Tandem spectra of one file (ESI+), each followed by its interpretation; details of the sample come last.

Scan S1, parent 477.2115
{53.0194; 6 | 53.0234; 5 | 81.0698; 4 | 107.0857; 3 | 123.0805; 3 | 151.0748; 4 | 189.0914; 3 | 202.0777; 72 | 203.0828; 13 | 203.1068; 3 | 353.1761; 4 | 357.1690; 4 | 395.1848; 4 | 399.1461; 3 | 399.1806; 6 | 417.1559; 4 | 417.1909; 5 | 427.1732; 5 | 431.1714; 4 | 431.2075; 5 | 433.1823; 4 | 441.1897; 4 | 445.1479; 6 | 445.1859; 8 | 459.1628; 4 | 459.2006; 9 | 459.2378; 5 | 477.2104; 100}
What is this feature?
Best ion formula, uncertain: C25H33O9+. (p = 0.79). RT 439 s.
Peak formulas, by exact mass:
m/z 477.2104 C25H33O9+ precursor
m/z 459.2006 C25H31O8+ (loss of H2O)
m/z 445.1859 C24H29O8+ (loss of CH4O)
m/z 441.1897 C25H29O7+ (loss of 2 H2O)
m/z 431.2075 C24H31O7+ (loss of CH2O2)
m/z 417.1909 C23H29O7+ (loss of C2H4O2)
m/z 399.1806 C23H27O6+ (loss of C2H6O3)
m/z 395.1848 C24H27O5+ (loss of CH6O4)
m/z 357.1690 C21H25O5+ (loss of C4H8O4)
m/z 203.1068 C13H15O2+
m/z 189.0914 C12H13O2+
m/z 151.0748 C9H11O2+
m/z 123.0805 C8H11O+
m/z 107.0857 C8H11+
m/z 81.0698 C6H9+

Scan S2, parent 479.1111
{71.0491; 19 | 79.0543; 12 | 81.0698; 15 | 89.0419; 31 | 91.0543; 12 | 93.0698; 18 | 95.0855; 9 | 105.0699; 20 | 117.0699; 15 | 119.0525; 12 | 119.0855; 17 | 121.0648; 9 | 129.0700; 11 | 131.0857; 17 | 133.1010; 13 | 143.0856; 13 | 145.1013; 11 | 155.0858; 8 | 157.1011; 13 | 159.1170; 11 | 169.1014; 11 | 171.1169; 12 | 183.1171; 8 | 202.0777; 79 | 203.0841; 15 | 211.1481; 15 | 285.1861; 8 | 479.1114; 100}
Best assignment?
Fragments with one fitting formula: 171.1169 C13H15+, 169.1014 C13H13+, 159.1170 C12H15+, 157.1011 C12H13+, 155.0858 C12H11+, 145.1013 C11H13+, 143.0856 C11H11+, 133.1010 C10H13+, 131.0857 C10H11+, 129.0700 C10H9+, 121.0648 C8H9O+, 119.0855 C9H11+, 117.0699 C9H9+, 105.0699 C8H9+, 95.0855 C7H11+, 93.0698 C7H9+, 91.0543 C7H7+, 81.0698 C6H9+, 79.0543 C6H7+, 71.0491 C4H7O+. RT 443 s.

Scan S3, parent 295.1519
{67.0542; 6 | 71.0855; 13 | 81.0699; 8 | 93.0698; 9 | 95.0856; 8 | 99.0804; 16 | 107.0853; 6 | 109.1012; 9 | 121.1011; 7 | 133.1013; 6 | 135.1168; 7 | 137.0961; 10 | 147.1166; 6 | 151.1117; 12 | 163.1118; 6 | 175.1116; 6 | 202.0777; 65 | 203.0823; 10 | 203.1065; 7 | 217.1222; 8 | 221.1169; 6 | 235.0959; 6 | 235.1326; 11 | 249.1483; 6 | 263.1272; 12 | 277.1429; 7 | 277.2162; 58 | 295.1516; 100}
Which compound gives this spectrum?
Best ion formula, uncertain: C14H24NaO5+. This spectrum alone may not be enough to confirm it. RT 445 s.

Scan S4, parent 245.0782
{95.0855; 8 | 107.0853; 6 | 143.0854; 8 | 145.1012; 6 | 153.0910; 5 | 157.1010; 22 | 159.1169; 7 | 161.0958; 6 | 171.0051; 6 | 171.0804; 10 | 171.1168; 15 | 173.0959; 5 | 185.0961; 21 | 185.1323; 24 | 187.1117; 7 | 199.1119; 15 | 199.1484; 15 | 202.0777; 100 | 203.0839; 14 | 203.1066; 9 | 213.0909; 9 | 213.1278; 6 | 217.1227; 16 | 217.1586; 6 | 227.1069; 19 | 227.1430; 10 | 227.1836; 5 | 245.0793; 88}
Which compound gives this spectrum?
Best ion formula, uncertain: C12H14NaO4+. Another ion of the same compound would help confirm this. RT 446 s.

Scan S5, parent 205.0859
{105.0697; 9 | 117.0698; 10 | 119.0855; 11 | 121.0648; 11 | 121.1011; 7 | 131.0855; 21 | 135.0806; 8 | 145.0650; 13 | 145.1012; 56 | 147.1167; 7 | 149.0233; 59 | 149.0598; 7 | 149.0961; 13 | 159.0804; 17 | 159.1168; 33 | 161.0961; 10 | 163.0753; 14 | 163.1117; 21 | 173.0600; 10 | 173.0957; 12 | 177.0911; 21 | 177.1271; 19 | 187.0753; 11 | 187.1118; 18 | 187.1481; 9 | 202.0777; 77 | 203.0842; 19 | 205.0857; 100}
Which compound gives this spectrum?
The ion is C12H13O3+. (p = 0.97). RT 447 s.
Peak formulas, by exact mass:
m/z 187.0753 C12H11O2+ (loss of H2O)
m/z 177.0911 C11H13O2+ (loss of CO)
m/z 173.0600 C11H9O2+ (loss of CH4O)
m/z 163.0753 C10H11O2+ (loss of C2H2O)
m/z 161.0961 C11H13O+ (loss of CO2)
m/z 159.0804 C11H11O+ (loss of CH2O2)
m/z 149.0961 C10H13O+ (loss of C2O2)
m/z 149.0598 C9H9O2+ (loss of C3H4O)
m/z 149.0233 C8H5O3+ (loss of C4H8)
m/z 145.0650 C10H9O+ (loss of C2H4O2)
m/z 135.0806 C9H11O+ (loss of C3H2O2)
m/z 131.0855 C10H11+ (loss of C2H2O3)
m/z 121.1011 C9H13+ (loss of C3O3)
m/z 121.0648 C8H9O+ (loss of C4H4O2)
m/z 119.0855 C9H11+ (loss of C3H2O3)
m/z 117.0698 C9H9+ (loss of C3H4O3)
m/z 105.0697 C8H9+ (loss of C4H4O3)

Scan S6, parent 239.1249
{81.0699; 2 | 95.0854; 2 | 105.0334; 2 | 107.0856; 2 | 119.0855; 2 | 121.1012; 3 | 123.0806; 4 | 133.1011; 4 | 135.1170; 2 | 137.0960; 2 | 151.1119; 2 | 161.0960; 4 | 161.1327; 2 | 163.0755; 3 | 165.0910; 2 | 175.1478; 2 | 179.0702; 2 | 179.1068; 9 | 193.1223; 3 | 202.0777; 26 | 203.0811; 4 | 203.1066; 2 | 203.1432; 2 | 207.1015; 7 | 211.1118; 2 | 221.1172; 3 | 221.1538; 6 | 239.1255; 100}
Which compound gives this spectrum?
Best ion formula, uncertain: C11H20NaO4+. Another ion of the same compound would help confirm this. RT 449 s.

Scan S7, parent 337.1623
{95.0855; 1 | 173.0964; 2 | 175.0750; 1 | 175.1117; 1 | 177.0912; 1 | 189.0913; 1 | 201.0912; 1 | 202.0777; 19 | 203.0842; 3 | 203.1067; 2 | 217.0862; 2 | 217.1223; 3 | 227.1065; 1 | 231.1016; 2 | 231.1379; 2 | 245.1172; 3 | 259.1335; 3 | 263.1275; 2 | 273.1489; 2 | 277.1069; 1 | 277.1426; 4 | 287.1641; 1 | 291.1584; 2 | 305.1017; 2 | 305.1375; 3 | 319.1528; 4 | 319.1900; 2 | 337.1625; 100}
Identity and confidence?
The ion is C16H26NaO6+. Another ion of the same compound would help confirm this. RT 453 s.

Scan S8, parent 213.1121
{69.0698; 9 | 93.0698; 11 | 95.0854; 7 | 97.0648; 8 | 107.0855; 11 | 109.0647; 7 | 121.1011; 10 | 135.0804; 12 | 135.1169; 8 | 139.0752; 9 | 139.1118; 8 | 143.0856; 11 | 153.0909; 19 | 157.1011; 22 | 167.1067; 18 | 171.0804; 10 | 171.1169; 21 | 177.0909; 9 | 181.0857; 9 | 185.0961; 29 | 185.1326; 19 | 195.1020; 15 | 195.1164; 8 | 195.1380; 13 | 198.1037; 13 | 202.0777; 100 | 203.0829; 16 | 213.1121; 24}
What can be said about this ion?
Best ion formula, uncertain: C11H17O4+. RT 456 s.

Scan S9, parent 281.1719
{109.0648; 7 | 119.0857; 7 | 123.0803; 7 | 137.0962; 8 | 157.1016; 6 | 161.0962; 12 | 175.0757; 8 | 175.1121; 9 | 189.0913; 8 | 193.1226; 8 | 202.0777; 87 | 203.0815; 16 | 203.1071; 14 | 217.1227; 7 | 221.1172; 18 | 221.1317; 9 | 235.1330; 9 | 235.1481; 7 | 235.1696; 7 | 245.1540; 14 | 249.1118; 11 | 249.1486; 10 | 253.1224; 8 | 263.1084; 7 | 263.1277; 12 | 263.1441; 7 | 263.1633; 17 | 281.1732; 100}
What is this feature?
Unassigned. RT 457 s.

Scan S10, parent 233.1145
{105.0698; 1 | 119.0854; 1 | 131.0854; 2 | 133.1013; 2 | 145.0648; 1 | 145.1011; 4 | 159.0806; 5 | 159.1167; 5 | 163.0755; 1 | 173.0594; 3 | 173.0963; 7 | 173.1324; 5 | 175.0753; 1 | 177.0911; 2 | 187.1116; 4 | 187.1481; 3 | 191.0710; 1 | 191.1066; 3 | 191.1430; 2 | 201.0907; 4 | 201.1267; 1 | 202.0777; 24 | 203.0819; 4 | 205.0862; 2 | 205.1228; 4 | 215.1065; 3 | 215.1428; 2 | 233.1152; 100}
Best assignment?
The ion is C12H18NaO3+. Another ion of the same compound would help confirm this. RT 459 s.

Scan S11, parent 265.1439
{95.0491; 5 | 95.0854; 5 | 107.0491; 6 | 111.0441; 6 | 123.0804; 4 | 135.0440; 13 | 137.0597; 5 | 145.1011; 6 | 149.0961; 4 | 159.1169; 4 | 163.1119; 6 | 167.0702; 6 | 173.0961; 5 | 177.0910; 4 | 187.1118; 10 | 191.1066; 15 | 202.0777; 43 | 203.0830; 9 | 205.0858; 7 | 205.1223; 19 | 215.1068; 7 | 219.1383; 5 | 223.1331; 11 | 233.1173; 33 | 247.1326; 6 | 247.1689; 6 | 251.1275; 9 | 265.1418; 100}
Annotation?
Neutral losses: H2O to 247.1326, CH4O to 233.1173, C2H2O to 223.1331, C2H4O2 to 205.1223. Fragments with one fitting formula: 167.0702 C9H11O3+, 163.1119 C11H15O+, 159.1169 C12H15+, 149.0961 C10H13O+, 145.1011 C11H13+, 137.0597 C8H9O2+, 123.0804 C8H11O+, 111.0441 C6H7O2+, 107.0491 C7H7O+, 95.0854 C7H11+, 95.0491 C6H7O+. RT 462 s.

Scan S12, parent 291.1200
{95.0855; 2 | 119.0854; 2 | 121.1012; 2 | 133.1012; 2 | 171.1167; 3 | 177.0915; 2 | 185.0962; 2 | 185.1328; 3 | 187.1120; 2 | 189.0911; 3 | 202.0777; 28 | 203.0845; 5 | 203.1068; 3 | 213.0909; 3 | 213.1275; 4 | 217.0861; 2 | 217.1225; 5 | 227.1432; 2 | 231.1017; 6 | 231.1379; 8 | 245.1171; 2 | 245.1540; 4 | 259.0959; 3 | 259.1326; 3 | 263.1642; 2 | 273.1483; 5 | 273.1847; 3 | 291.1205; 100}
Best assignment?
The ion is C14H20NaO5+. Another ion of the same compound would help confirm this. RT 462 s.

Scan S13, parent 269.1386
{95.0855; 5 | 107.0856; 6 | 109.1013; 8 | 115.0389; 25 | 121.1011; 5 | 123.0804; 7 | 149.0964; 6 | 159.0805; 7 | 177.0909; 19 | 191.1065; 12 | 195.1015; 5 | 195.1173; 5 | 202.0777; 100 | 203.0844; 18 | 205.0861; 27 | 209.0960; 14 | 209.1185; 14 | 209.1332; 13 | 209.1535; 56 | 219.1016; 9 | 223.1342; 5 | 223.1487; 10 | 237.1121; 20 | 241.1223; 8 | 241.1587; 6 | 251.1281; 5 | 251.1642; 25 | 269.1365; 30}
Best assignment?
Neutral losses: CH4O to 237.1121, C2H4O2 to 209.1185. Fragments with one fitting formula: 149.0964 C10H13O+, 123.0804 C8H11O+, 121.1011 C9H13+, 115.0389 C5H7O3+, 109.1013 C8H13+, 107.0856 C8H11+, 95.0855 C7H11+. RT 462 s.

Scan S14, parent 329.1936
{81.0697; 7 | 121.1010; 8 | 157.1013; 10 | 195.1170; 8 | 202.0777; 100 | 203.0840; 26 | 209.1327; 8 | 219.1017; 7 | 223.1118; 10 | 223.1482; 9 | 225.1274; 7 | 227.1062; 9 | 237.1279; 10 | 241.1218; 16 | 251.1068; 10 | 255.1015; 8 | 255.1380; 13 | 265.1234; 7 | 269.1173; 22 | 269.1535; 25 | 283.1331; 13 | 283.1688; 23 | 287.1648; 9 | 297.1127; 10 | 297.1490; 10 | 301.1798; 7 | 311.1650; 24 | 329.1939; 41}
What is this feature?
Fragments with one fitting formula: 157.1013 C12H13+, 121.1010 C9H13+, 81.0697 C6H9+. RT 463 s.

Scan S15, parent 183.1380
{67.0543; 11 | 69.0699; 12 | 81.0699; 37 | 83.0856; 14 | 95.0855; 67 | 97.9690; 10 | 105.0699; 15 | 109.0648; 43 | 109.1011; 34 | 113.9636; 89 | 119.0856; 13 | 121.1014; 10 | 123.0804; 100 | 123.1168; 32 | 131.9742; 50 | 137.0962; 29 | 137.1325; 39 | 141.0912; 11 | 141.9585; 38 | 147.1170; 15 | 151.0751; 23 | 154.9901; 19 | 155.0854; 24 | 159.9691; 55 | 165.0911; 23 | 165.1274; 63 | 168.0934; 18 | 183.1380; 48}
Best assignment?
Ion C11H19O2+, likely [M+H]+ of C11H18O2; structure open. (p = 0.89). RT 465 s.
Peak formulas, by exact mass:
m/z 183.1380 C11H19O2+ precursor
m/z 165.1274 C11H17O+ (loss of H2O)
m/z 147.1170 C11H15+ (loss of 2 H2O)
m/z 141.0912 C8H13O2+ (loss of C3H6)
m/z 137.1325 C10H17+ (loss of CH2O2)
m/z 137.0962 C9H13O+ (loss of C2H6O)
m/z 123.1168 C9H15+ (loss of C2H4O2)
m/z 123.0804 C8H11O+ (loss of C3H8O)
m/z 121.1014 C9H13+ (loss of C2H6O2)
m/z 119.0856 C9H11+ (loss of C2H8O2)
m/z 109.1011 C8H13+ (loss of C3H6O2)
m/z 109.0648 C7H9O+ (loss of C4H10O)
m/z 105.0699 C8H9+ (loss of C3H10O2)
m/z 95.0855 C7H11+ (loss of C4H8O2)
m/z 83.0856 C6H11+ (loss of C5H8O2)
m/z 81.0699 C6H9+ (loss of C5H10O2)
m/z 69.0699 C5H9+ (loss of C6H10O2)
m/z 67.0543 C5H7+ (loss of C6H12O2)

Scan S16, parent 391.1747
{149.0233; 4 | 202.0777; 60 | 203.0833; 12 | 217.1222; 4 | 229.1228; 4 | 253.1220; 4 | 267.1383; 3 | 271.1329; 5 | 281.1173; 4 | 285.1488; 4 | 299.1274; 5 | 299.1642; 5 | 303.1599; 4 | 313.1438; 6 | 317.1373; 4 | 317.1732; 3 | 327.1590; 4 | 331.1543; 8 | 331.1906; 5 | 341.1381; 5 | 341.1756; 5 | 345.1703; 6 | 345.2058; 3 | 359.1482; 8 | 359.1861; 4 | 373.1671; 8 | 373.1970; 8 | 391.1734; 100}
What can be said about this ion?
Ion C21H27O7+, likely [M+H]+ of C21H26O7; structure open. (p = 0.89). RT 469 s.
Peak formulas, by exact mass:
m/z 391.1734 C21H27O7+ precursor
m/z 359.1482 C20H23O6+ (loss of CH4O)
m/z 345.1703 C20H25O5+ (loss of CH2O2)
m/z 341.1381 C20H21O5+ (loss of CH6O2)
m/z 331.1543 C19H23O5+ (loss of C2H4O2)
m/z 327.1590 C20H23O4+ (loss of CH2O2 + H2O)
m/z 313.1438 C19H21O4+ (loss of C2H6O3)
m/z 303.1599 C18H23O4+ (loss of C3H4O3)
m/z 299.1642 C19H23O3+ (loss of C2H4O4)
m/z 299.1274 C18H19O4+ (loss of C3H8O3)
m/z 285.1488 C18H21O3+ (loss of C3H6O4)
m/z 281.1173 C18H17O3+ (loss of C3H10O4)
m/z 271.1329 C17H19O3+ (loss of C4H8O4)
m/z 267.1383 C18H19O2+ (loss of C3H8O5)
m/z 253.1220 C17H17O2+ (loss of C4H10O5)
m/z 229.1228 C15H17O2+ (loss of C6H10O5)
m/z 217.1222 C14H17O2+ (loss of C7H10O5)
m/z 149.0233 C8H5O3+
Ranked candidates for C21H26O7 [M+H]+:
0.12 Salvinorin B, COC(=O)C1CC(O)C(=O)C2C1(C)CCC1C(=O)OC(c3ccoc3)CC12C
0.03 COC1=CC(O)C2CC3OC(=O)CC4C(C)=C(OC)C(=O)C(C2(C)C1=O)C34C
0.85 something else

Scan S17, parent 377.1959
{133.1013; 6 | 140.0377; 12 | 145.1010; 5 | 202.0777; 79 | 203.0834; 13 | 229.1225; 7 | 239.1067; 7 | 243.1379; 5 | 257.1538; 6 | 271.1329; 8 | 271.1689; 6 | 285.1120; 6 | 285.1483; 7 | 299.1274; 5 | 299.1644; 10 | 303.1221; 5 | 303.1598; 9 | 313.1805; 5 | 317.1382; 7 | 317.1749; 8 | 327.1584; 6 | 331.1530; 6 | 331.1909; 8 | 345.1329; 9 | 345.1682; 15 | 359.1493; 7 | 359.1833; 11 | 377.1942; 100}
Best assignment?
Ion C21H29O6+, likely [M+H]+ of C21H28O6; structure open. (p = 0.83). RT 472 s.
Peak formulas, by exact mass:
m/z 377.1942 C21H29O6+ precursor
m/z 331.1909 C20H27O4+ (loss of CH2O2)
m/z 331.1530 C19H23O5+ (loss of C2H6O)
m/z 327.1584 C20H23O4+ (loss of CH6O2)
m/z 317.1749 C19H25O4+ (loss of C2H4O2)
m/z 317.1382 C18H21O5+ (loss of C3H8O)
m/z 313.1805 C20H25O3+ (loss of CH2O2 + H2O)
m/z 303.1598 C18H23O4+ (loss of C3H6O2)
m/z 303.1221 C17H19O5+ (loss of C4H10O)
m/z 299.1644 C19H23O3+ (loss of C2H6O3)
m/z 299.1274 C18H19O4+ (loss of C3H10O2)
m/z 285.1483 C18H21O3+ (loss of C3H8O3)
m/z 271.1689 C18H23O2+ (loss of C3H6O4)
m/z 271.1329 C17H19O3+ (loss of C4H10O3)
m/z 257.1538 C17H21O2+ (loss of C4H8O4)
m/z 243.1379 C16H19O2+ (loss of C5H10O4)
m/z 229.1225 C15H17O2+ (loss of C6H12O4)
m/z 145.1010 C11H13+
m/z 133.1013 C10H13+

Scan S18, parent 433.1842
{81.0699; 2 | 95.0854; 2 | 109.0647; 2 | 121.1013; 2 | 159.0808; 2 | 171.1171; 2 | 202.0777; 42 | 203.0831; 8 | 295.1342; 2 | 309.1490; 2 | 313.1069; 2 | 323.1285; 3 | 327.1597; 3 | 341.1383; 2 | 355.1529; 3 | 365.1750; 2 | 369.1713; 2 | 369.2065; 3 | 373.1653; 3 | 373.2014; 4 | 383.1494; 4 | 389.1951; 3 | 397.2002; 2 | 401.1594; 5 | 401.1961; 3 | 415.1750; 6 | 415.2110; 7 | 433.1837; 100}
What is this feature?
Fragments with one fitting formula: 171.1171 C13H15+, 109.0647 C7H9O+, 95.0854 C7H11+, 81.0699 C6H9+. RT 473 s.

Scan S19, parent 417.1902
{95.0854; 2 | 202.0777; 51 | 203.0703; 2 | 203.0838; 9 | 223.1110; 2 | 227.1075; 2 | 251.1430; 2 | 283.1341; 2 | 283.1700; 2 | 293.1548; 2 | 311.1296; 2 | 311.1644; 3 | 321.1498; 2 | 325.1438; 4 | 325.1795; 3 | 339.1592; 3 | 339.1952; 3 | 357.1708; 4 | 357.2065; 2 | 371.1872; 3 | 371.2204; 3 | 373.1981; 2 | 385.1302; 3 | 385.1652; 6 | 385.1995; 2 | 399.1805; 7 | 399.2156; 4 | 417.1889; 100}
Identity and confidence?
Ion C23H29O7+, likely [M+H]+ of C23H28O7; structure open. (p = 0.75). RT 473 s.
Peak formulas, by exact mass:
m/z 417.1889 C23H29O7+ precursor
m/z 399.1805 C23H27O6+ (loss of H2O)
m/z 385.1652 C22H25O6+ (loss of CH4O)
m/z 339.1952 C22H27O3+ (loss of CH2O4)
m/z 339.1592 C21H23O4+ (loss of C2H6O3)
m/z 325.1795 C21H25O3+ (loss of C2H4O4)
m/z 325.1438 C20H21O4+ (loss of C3H8O3)
m/z 311.1644 C20H23O3+ (loss of C3H6O4)
m/z 283.1700 C19H23O2+ (loss of C4H6O5)
m/z 251.1430 C18H19O+ (loss of C5H10O6)
m/z 227.1075 C15H15O2+ (loss of C8H14O5)
m/z 223.1110 C16H15O+ (loss of C7H14O6)
m/z 95.0854 C7H11+

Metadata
Listed for the study as a whole: Synechococcus, environmental samples
Mass spectrometer: Orbitrap Exploris 480
Preparation in this study: Seawater DOM extracted by PPL SPE, mixed with Synechococcus methanol extract, redissolved in 50% methanol. Hypersil Gold C18 column, water/acetonitrile with 0.1% formic acid gradient, Orbitrap Exploris 480, HESI positive mode, MS2 DDA.
Run details: method: Pos mode, MS2, Orbitrap Exploris 480, C18; material: marine DOM extract only
Data set: DOM Interlab Ring Trial LCMS - Lab 26
Tags: LCMS, DOM, Algal, Interlab
MassIVE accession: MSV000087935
